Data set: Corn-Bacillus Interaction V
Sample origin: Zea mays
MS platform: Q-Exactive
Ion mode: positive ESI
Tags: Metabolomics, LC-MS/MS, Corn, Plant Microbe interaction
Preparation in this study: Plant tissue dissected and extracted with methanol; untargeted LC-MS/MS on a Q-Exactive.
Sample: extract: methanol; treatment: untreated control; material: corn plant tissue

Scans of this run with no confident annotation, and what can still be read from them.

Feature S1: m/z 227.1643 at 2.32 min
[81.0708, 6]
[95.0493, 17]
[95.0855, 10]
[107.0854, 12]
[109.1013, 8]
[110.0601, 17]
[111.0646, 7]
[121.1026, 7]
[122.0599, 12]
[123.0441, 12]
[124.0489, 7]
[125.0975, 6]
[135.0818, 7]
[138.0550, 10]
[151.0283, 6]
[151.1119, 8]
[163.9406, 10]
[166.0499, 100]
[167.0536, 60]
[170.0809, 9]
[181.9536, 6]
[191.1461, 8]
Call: Likely formula C13H22O3 ([M+H]+, ion C13H23O3+). Some main peaks are unassigned, so the spectrum may be mixed.

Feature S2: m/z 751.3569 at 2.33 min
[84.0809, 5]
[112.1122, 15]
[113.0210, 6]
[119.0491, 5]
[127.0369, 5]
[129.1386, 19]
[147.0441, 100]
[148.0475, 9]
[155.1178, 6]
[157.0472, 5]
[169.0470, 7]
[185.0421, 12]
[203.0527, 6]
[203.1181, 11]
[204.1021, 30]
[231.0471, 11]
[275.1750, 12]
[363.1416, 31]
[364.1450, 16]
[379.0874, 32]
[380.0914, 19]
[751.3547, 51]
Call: Fragments with one fitting formula: 129.1386 C7H17N2+, 112.1122 C7H14N+, 84.0809 C5H10N+.

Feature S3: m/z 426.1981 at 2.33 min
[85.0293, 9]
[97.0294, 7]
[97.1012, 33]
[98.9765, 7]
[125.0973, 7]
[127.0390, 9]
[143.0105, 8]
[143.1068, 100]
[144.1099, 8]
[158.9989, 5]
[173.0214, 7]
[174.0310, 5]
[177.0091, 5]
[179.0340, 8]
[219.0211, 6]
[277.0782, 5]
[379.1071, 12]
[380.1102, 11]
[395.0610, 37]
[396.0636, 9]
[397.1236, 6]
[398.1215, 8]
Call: Fragments with one fitting formula: 97.1012 C7H13+, 97.0294 C5H5O2+, 85.0293 C4H5O2+.

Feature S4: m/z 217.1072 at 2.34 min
[83.0493, 14] [C5H7O+]
[84.9598, 10]
[89.0598, 10] [C4H9O2+]
[91.0542, 11] [C7H7+]
[97.0284, 23] [C5H5O2+]
[98.9753, 39]
[101.0597, 14] [C5H9O2+]
[111.0440, 60] [C6H7O2+]
[116.9859, 26]
[129.0546, 21] [C6H9O3+ (C4H8O2 lost)]
[134.9965, 14]
[146.9965, 10]
[150.0550, 25]
[155.0703, 100] [C8H11O3+ (C2H6O2 lost)]
[156.0738, 11]
[158.9966, 34]
[173.0809, 93] [C8H13O4+ (C2H4O lost)]
[177.0071, 28]
[178.0498, 94]
[179.0576, 25]
[199.0966, 10] [C10H15O4+ (H2O lost)]
[217.1071, 71] [precursor]
Call: Tentatively Lactone G (AA-DEG), O=C1CCCCC(=O)OCCOCCO1 (C10H16O5, [M+H]+). This scan alone may not settle the call.
Candidates for C10H16O5 [M+H]+, with the chance of each: 0.58 Lactone G (AA-DEG), O=C1CCCCC(=O)OCCOCCO1; 0.42 something else

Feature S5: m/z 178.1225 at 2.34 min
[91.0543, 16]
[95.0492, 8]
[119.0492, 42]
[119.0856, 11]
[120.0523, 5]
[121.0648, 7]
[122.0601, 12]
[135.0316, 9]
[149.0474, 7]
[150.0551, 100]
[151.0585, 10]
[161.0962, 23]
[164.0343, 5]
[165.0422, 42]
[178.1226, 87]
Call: Likely formula C11H15NO ([M+H]+, ion C11H16NO+).

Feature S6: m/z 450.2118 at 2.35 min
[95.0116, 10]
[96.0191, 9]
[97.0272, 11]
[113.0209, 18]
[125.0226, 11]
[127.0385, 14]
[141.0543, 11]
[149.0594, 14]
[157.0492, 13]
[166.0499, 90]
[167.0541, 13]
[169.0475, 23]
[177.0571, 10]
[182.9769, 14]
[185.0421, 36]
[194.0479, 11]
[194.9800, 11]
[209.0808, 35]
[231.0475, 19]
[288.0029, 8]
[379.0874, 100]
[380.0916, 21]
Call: Tentative composition C23H32NO8+. Some main peaks are unassigned, so the spectrum may be mixed.

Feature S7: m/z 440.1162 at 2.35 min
[83.0105, 10] [C2H4NaO2+]
[95.0103, 30] [C3H4NaO2+]
[96.0182, 29]
[97.0260, 33] [C3H6NaO2+]
[113.0209, 40] [C3H6NaO3+]
[125.0209, 27] [C4H6NaO3+]
[127.0366, 29] [C4H8NaO3+]
[128.0446, 17]
[141.0521, 32] [C5H10NaO3+]
[157.0473, 40] [C5H10NaO4+]
[158.0551, 13]
[169.0472, 58] [C6H10NaO4+]
[185.0420, 42] [C6H10NaO5+]
[186.0495, 18]
[218.0415, 12] [C9H9NNaO4+]
[224.9718, 11]
[230.0423, 20] [C10H9NNaO4+]
[231.0472, 19] [C7H12NaO7+]
[246.0372, 63] [C10H9NNaO5+]
[266.9819, 25]
[409.0980, 100] [C16H20NNaO10+•]
[410.1017, 28]
Call: Likely formula C17H23NO11 ([M+Na]+, ion C17H23NNaO11+).
Candidates for C17H23NO11 [M+Na]+, with the chance of each: 0.44 HDM2BOA-glucoside, COc1ccc2c(c1OC)OC(OC1OC(CO)C(O)C(O)C1O)C(=O)N2OC; 0.56 something else

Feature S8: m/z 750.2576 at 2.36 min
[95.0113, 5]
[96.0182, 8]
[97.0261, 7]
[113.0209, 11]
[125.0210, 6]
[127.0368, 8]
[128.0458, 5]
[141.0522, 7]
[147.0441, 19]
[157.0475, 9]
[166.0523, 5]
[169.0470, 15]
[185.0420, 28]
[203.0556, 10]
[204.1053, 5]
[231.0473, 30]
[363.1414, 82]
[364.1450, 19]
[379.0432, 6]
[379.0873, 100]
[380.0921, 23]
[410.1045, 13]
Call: Ranked ion formulas (unconfirmed): C33H45NNaO17+ (score 0.18, explains 100%).
